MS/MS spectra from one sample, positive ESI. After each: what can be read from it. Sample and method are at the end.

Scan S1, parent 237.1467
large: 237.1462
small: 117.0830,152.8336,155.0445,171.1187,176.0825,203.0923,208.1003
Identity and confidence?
Tentative composition C12H22NaO3+. Another ion of the same compound would help confirm this. tR 265 s.

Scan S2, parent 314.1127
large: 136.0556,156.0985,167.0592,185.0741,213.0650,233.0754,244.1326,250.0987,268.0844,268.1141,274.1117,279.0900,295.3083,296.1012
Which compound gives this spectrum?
Neutral losses: H2O to 296.1012, CH2O2 + H2O to 250.0987. Formula: undetermined. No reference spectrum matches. tR 240 s.

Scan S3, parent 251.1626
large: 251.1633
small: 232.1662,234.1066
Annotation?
Tentative composition C15H23O3+. This scan alone may not settle the call. tR 288 s.

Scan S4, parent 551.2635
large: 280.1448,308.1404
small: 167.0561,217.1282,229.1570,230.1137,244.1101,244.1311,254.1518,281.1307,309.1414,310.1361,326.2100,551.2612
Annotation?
Ion C28H35N6O6+, likely [M+H]+ of C28H34N6O6; structure open. Likely class: Carboxylic acids and derivatives. This scan alone may not settle the call. (p = 0.88). tR 271 s.
Peak assignments: 217.1282 = C8H17N4O3+; 230.1137 = C9H16N3O4+; 280.1448 = C17H18N3O+; 551.2612 = precursor

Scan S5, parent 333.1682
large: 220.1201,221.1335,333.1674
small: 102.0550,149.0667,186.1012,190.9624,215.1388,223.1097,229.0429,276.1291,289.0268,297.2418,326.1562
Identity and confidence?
Tentative composition C17H26NaO5+. Another ion of the same compound would help confirm this. tR 293 s.

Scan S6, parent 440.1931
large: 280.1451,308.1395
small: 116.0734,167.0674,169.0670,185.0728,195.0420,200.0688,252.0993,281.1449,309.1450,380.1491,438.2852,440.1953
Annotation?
Ion C22H26N5O5+, likely [M+H]+ of C22H25N5O5; structure open. This scan alone may not settle the call. (p = 0.74). tR 266 s.
Chance of each structure for C22H25N5O5 [M+H]+: CC(C)CC(NC(=O)c1cc2c(cn1)[nH]c1ccccc12)C(=O)NC(CC(N)=O)C(=O)O (in silico) (13%); not listed (87%)
Peak assignments: 167.0674 = C4H11N2O5+; 185.0728 = C11H9N2O+; 280.1451 = C17H18N3O+; 308.1395 = C18H18N3O2+; 440.1953 = precursor

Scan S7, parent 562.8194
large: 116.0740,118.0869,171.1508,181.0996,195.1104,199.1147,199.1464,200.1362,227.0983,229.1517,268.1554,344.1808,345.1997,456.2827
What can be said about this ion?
Low-mass fragments fit 171.1508 C9H19N2O+, 118.0869 C5H12NO2+. Formula: undetermined. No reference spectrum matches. tR 249 s.

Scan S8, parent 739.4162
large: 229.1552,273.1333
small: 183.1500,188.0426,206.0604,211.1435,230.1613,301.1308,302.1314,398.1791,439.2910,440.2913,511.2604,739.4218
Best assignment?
Ion C37H55N8O8+, likely [M+H]+ of C37H54N8O8; structure open. (p = 0.80). tR 288 s.
Peak assignments: 183.1500 = C10H19N2O+; 206.0604 = C14H8NO+; 229.1552 = C11H21N2O3+

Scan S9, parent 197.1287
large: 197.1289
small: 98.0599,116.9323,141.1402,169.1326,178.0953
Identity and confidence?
Ion C10H17N2O2+, likely [M+H]+ of C10H16N2O2; structure open. (p = 0.80). tR 247 s.
Chance of each structure for C10H16N2O2 [M+H]+: CCCC1NC(=O)C2CCCN2C1=O (10%); not listed (90%)
Peak assignments: 98.0599 = C5H8NO+ (C5H9NO lost); 141.1402 = C8H17N2+ (C2O2 lost); 169.1326 = C9H17N2O+ (CO lost); 197.1289 = precursor

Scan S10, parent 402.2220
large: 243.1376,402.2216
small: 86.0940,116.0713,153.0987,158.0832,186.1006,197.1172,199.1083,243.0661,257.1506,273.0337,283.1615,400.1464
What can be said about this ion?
Low-mass fragments fit 116.0713 C5H10NO2+. Formula: undetermined. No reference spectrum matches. tR 232 s.

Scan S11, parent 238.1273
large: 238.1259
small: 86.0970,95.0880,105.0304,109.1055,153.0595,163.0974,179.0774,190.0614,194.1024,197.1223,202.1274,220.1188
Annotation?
Neutral losses: H2O to 220.1188, C2H5NO2 to 163.0974. Tentative formulas, best first: C9H20NO6+ (score 0.66, explains 46%). The first would be C9H19NO6 as [M+H]+. Assuming C9H20NO6+: fragment formulas: 220.1188 C9H18NO5+, 194.1024 C7H16NO5+, 163.0974 C7H15O4+, 86.0970 C5H12N+. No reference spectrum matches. tR 258 s.

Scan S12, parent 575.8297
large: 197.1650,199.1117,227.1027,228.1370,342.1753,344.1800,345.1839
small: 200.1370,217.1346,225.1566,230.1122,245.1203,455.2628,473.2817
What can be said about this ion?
Formula: undetermined. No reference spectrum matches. tR 245 s.

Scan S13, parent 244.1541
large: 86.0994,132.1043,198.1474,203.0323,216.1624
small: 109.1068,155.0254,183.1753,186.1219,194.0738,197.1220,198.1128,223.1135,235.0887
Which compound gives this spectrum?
Tentative composition C12H22NO4+. Some main peaks are unassigned, so the spectrum may be mixed. tR 270 s.

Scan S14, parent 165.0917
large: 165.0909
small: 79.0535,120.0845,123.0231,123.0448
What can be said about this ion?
Ion C10H13O2+, likely [M+H]+ of C10H12O2; structure open. (p = 0.85). tR 272 s.
Chance of each structure for C10H12O2 [M+H]+: Isopropyl benzoate, CC(C)OC(=O)c1ccccc1 (30%); Propyl benzoate, CCCOC(=O)c1ccccc1 (10%); 4-Isopropylbenzoic acid, CC(C)c1ccc(C(=O)O)cc1 (5%); not listed (55%)
Peak assignments: 79.0535 = C6H7+ (C4H6O2 lost); 123.0448 = C7H7O2+ (C3H6 lost); 165.0909 = precursor

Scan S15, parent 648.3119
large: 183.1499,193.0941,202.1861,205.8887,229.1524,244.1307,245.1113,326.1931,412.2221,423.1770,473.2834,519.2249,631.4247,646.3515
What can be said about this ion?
Ion C31H43N7NaO7+, likely [M+Na]+ of C31H43N7O7; structure open. Likely class: Carboxylic acids and derivatives. Another ion of the same compound would help confirm this. (p = 0.87). tR 265 s.
Peak assignments: 183.1499 = C10H19N2O+

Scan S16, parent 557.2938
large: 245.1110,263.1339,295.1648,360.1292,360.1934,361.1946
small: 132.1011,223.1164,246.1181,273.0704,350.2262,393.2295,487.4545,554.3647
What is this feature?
Ion C29H41N4O7+, likely [M+H]+ of C29H40N4O7; structure open. This scan alone may not settle the call. (p = 0.74). tR 271 s.
Peak assignments: 132.1011 = C6H14NO2+; 263.1339 = C9H19N4O5+; 295.1648 = C15H23N2O4+

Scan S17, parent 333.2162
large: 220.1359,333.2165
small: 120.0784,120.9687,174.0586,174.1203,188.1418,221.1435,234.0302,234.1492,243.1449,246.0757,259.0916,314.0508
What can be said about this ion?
Composition C19H29N2O3+; not identified further. This scan alone may not settle the call. Some main peaks are unassigned, so the spectrum may be mixed. tR 294 s.

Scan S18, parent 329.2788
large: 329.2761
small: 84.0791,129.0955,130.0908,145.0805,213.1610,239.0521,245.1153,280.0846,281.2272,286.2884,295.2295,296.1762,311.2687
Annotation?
Tentative composition C18H37N2O3+. This scan alone may not settle the call. tR 269 s.

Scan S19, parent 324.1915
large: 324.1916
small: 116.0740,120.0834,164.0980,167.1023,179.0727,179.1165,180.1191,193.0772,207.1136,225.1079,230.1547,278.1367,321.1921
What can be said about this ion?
Tentative composition C16H26N3O4+. This scan alone may not settle the call. (p = 0.72). tR 225 s.
Peak assignments: 167.1023 = C5H15N2O4+; 179.1165 = C10H15N2O+; 193.0772 = C13H9N2+; 207.1136 = C11H15N2O2+; 230.1547 = C15H20NO+ (CH6N2O3 lost); 278.1367 = C15H20NO4+ (CH6N2 lost); 324.1916 = precursor

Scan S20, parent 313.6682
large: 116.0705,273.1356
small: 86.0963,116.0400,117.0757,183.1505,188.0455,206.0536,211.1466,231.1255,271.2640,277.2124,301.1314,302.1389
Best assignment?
Low-mass fragments fit 86.0963 C5H12N+. Formula: undetermined. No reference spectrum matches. tR 265 s.

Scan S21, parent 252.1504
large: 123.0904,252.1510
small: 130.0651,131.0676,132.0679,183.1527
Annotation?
Tentative composition C16H18N3+. (p = 0.51). tR 264 s.
Peak assignments: 123.0904 = C7H11N2+; 130.0651 = C9H8N+; 252.1510 = precursor

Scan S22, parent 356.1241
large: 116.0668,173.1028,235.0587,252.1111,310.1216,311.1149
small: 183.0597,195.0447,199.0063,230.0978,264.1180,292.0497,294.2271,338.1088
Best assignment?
Neutral losses: CH2O2 to 310.1216. Tentative formulas, best first: C15H22N3O5S+ (score 0.12, explains 87%). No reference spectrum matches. tR 262 s.

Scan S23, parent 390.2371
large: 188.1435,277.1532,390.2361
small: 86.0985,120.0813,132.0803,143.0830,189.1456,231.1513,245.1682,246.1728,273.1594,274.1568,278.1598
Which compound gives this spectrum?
Tentative composition C21H32N3O4+. (p = 0.78). tR 227 s.
Peak assignments: 120.0813 = C8H10N+; 132.0803 = C9H10N+; 143.0830 = C6H11N2O2+; 188.1435 = C13H18N+; 231.1513 = C14H19N2O+; 273.1594 = C16H21N2O2+; 277.1532 = C15H21N2O3+; 390.2361 = precursor

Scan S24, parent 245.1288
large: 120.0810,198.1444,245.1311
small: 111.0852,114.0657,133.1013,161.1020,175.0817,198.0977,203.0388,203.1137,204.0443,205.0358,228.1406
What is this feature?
Tentative composition C14H17N2O2+. This scan alone may not settle the call. tR 268 s.

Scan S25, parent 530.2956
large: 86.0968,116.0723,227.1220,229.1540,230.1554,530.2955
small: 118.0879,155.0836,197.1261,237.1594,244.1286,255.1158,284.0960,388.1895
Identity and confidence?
Low-mass fragments fit 118.0879 C5H12NO2+, 116.0723 C5H10NO2+, 86.0968 C5H12N+. Possible markers: 86.0968 (leucine or isoleucine immonium). Formula: undetermined. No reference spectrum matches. tR 231 s.

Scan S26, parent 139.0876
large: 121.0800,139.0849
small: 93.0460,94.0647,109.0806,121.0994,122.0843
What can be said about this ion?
Composition C7H11N2O+; not identified further. This scan alone may not settle the call. tR 284 s.

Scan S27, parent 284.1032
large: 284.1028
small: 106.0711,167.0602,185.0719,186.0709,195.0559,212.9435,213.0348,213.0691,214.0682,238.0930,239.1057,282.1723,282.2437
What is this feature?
Tentative composition C15H14N3O3+. This scan alone may not settle the call. tR 257 s.

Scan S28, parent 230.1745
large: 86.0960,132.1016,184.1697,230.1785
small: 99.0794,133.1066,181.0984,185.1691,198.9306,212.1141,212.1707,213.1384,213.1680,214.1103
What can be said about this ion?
Neutral losses: CH2O2 to 184.1697. Tentative formulas, best first: C12H24NO3+ (score 0.54, explains 41%). The first would be C12H23NO3 as [M+H]+. Assuming C12H24NO3+: main product ions: 184.1697 C11H22NO+, 132.1016 C6H14NO2+, 99.0794 C6H11O+, 86.0960 C5H12N+. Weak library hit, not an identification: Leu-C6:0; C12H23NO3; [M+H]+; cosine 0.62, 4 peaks. tR 251 s.

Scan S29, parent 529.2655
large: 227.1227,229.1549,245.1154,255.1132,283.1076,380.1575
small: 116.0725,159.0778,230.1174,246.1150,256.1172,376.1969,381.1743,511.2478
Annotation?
Tentative composition C27H37N4O7+. Another ion of the same compound would help confirm this. (p = 0.70). tR 235 s.
Peak assignments: 159.0778 = C6H11N2O3+; 227.1227 = C7H19N2O6+; 229.1549 = C11H21N2O3+; 230.1174 = C14H16NO2+; 255.1132 = C15H15N2O2+; 283.1076 = C16H15N2O3+; 380.1575 = C21H22N3O4+

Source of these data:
Organism or sample type: Staphylococcus hominis
Mass spectrometer: maXis
Medium: Tryptic Soy Broth
Extract: methanol
Material: bacterial culture supernatant extract
Setting: healthy human skin isolate
Dataset: Staphylococcus healthy skin isolates
